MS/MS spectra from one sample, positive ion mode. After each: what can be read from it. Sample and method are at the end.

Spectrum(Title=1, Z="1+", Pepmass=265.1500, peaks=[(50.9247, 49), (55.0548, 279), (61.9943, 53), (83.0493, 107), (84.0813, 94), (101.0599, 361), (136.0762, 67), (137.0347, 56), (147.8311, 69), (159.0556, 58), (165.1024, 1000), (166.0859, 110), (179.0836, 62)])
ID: By mass alone: 84.0813 C5H10N+, 55.0548 C4H7+. Retention 0.6 min.

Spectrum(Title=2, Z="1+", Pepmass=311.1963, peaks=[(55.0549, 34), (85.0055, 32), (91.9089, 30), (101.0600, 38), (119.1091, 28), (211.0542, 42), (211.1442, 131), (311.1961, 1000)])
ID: Ion C16H27N2O4+, likely [M+H]+ of C16H26N2O4; structure open. Estimated probability 0.74. Retention 2.2 min.
Peak assignments: 311.1961 C16H27N2O4+ (precursor) | 211.1442 C11H19N2O2+ | 101.0600 C5H9O2+ | 55.0549 C4H7+

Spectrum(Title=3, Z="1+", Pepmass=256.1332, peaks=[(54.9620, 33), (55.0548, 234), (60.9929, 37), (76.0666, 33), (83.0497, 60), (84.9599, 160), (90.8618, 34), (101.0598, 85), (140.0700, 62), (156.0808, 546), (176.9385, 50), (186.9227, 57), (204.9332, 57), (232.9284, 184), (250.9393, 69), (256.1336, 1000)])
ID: By mass alone: 156.0808 C11H10N+, 83.0497 C5H7O+, 55.0548 C4H7+. Retention 2.5 min.

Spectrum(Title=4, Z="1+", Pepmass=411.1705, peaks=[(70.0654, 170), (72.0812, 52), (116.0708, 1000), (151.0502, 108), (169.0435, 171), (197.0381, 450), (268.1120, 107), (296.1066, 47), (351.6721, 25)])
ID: By mass alone: 116.0708 C5H10NO2+, 72.0812 C4H10N+, 70.0654 C4H8N+. Possible markers: 70.0654 (proline immonium). Tentative formulas, best first: C26H23N2O3+ (score 0.23, explains 82%). Retention 2.7 min.

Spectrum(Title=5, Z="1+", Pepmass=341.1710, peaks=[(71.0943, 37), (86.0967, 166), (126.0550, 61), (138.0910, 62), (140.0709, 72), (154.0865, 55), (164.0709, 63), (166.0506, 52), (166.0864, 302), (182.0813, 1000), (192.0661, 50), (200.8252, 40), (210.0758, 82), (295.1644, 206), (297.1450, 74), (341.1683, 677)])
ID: Tentative formulas, best first: C16H25N2O6+ (score 0.88, explains 92%). Top candidate: [M+H]+ of C16H24N2O6. Under C16H25N2O6+: peaks explained: 297.1450 C14H21N2O5+, 295.1644 C15H23N2O4+, 210.0758 C10H12NO4+, 192.0661 C10H10NO3+, 182.0813 C9H12NO3+, 166.0864 C9H12NO2+, 166.0506 C8H8NO3+, 164.0709 C9H10NO2+, 154.0865 C8H12NO2+, 140.0709 C7H10NO2+, 138.0910 C8H12NO+, 126.0550 C6H8NO2+, 86.0967 C5H12N+. Retention 3.6 min.

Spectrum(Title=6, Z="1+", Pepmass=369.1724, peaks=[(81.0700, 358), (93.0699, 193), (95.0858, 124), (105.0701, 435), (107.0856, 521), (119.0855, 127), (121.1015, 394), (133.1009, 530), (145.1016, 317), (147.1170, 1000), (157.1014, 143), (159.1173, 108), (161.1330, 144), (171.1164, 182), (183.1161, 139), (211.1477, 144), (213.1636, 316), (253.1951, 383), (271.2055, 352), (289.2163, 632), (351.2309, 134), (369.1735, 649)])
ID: [M+H]+ of C19H28O5S; best candidate, uncertain: dehydroepiandrosterone sulfate, CC12CCC3C(CC=C4CC(OS(=O)(=O)O)CCC43C)C1CCC2=O. Estimated probability 0.60. Retention 3.7 min.
Peak assignments: 369.1735 C19H29O5S+ (precursor) | 289.2163 C19H29O2+ loss of SO3 | 271.2055 C19H27O+ loss of H2O4S | 213.1636 C16H21+ | 211.1477 C16H19+ | 183.1161 C14H15+ | 171.1164 C13H15+ | 161.1330 C12H17+ | 159.1173 C12H15+ | 157.1014 C12H13+ | 147.1170 C11H15+ | 145.1016 C11H13+ | 133.1009 C10H13+ | 121.1015 C9H13+ | 119.0855 C9H11+ | 107.0856 C8H11+ | 105.0701 C8H9+ | 95.0858 C7H11+ | 93.0699 C7H9+ | 81.0700 C6H9+
Possible structures for C19H28O5S [M+H]+ (probability): dehydroepiandrosterone sulfate, CC12CCC3C(CC=C4CC(OS(=O)(=O)O)CCC43C)C1CCC2=O (60%) | testosterone sulfate, CC12CCC(=O)C=C1CCC1C2CCC2(C)C(OS(=O)(=O)O)CCC12 (9%) | CC12CCCCC1=CCC1C2CCC2(COS(=O)(=O)O)C(=O)CCC12 (8%) | not listed (23%)

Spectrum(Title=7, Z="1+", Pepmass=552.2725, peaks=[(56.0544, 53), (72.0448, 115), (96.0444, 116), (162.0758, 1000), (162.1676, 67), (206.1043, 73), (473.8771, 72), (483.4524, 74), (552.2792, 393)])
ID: By mass alone: 96.0444 C5H6NO+, 72.0448 C3H6NO+. Retention 4.1 min.

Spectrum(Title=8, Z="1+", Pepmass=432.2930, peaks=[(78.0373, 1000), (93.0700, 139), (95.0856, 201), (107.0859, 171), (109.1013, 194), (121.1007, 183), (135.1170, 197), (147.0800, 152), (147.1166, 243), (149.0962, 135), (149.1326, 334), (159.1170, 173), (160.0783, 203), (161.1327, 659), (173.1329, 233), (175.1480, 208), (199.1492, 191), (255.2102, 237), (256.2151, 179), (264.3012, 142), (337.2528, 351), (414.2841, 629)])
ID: Ion C26H42NO2S+, likely [M+H-2H2O]+ of C26H45NO4S; structure open. Estimated probability 0.81. Retention 4.7 min.
Peak assignments: 414.2841 C26H40NOS+ loss of H2O | 337.2528 C24H33O+ loss of C2H9NOS | 255.2102 C19H27+ | 199.1492 C15H19+ | 175.1480 C13H19+ | 173.1329 C13H17+ | 161.1327 C12H17+ | 160.0783 C7H14NOS+ | 159.1170 C12H15+ | 149.1326 C11H17+ | 149.0962 C10H13O+ | 147.1166 C11H15+ | 147.0800 C10H11O+ | 135.1170 C10H15+ | 121.1007 C9H13+ | 109.1013 C8H13+ | 107.0859 C8H11+ | 95.0856 C7H11+ | 93.0700 C7H9+ | 78.0373 C2H8NS+
Possible structures for C26H45NO4S [M+H-2H2O]+ (probability): CC(CCC(=O)NCCS)C1CCC2C3C(O)C(O)C4CC(O)CCC4(C)C3CCC12C (in silico) (20%) | not listed (80%)

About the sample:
Organism: Rattus norvegicus
MS platform: Q Exactive
Preparation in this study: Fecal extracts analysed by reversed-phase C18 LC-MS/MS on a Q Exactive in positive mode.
Treatment: prebiotic diet
Material: feces
Dataset: ONR Primary - Rat - fecal
